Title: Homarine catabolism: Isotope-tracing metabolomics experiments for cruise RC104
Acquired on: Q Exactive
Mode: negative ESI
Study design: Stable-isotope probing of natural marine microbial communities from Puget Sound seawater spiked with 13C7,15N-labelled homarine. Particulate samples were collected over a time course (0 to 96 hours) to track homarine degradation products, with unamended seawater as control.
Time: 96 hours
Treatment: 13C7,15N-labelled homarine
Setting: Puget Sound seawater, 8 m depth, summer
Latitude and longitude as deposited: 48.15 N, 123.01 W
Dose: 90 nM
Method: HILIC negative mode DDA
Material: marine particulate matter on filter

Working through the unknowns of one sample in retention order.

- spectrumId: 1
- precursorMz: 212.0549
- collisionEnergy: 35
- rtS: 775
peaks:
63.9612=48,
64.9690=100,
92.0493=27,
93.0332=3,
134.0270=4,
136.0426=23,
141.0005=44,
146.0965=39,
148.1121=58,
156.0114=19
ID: Tentative composition C9H10NO5-. This spectrum alone may not be enough to confirm it. The spectrum may be mixed.

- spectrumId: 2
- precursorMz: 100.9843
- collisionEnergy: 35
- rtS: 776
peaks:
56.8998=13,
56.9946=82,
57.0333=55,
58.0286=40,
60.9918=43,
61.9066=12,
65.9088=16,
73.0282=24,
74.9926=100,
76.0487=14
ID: Neutral losses: CO2 to 56.9946. The spectrum may be mixed.

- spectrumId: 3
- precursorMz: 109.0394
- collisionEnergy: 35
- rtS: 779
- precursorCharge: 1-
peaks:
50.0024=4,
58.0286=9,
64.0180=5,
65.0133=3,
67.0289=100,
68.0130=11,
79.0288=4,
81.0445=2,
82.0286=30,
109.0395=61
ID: Neutral losses: HCN to 82.0286, C2H2O to 67.0289. Small ions: 82.0286 C4H4NO-, 68.0130 C3H2NO-, 67.0289 C3H3N2-, 64.0180 C4H2N-.

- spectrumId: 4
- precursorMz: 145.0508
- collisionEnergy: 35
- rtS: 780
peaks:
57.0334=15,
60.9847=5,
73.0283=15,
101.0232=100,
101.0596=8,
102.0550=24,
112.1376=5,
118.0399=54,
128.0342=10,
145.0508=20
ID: Tentative composition C7H5N4-. A better scan would help confirm this. Some main peaks are unassigned, so the spectrum may be mixed. The spectrum may be mixed.

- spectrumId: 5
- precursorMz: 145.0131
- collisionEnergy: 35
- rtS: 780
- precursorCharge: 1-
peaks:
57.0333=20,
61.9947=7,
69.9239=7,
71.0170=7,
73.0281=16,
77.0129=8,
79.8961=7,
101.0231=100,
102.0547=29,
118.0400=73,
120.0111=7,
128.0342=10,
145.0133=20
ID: Ion formula C5H5O5-; adduct and structure open. A better scan would help confirm this.
Ranked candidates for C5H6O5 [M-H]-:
- 23% Alpha-ketoglutaric acid, O=C(O)CCC(=O)C(=O)O
- 5% Acetonedicarboxylic acid, O=C(O)CC(=O)CC(=O)O
- 72% none of these

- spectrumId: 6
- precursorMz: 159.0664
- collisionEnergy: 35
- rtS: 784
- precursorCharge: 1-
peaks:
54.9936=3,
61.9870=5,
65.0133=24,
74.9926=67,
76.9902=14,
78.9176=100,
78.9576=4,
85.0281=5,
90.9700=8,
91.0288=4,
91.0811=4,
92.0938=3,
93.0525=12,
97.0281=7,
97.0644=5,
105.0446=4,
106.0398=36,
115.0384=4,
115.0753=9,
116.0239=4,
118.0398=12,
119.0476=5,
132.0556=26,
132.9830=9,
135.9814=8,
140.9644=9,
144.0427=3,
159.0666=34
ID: Tentative composition C8H7N4-. This spectrum alone may not be enough to confirm it. Some main peaks are unassigned, so the spectrum may be mixed.

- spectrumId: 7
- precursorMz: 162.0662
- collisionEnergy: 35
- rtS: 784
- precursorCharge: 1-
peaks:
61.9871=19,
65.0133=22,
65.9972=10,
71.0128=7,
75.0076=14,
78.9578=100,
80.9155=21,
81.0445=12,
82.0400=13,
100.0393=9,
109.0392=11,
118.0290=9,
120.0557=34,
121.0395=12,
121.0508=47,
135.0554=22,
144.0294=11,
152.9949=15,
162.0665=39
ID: Neutral losses: C2H2O to 120.0557. Small ions: 109.0392 C5H5N2O-, 81.0445 C4H5N2-.

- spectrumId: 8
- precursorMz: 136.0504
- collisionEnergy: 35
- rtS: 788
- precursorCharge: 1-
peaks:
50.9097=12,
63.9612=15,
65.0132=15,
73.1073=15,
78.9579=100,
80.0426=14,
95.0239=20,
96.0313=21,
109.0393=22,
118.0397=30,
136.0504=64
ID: Tentative composition C6H6N3O-. A better scan would help confirm this.
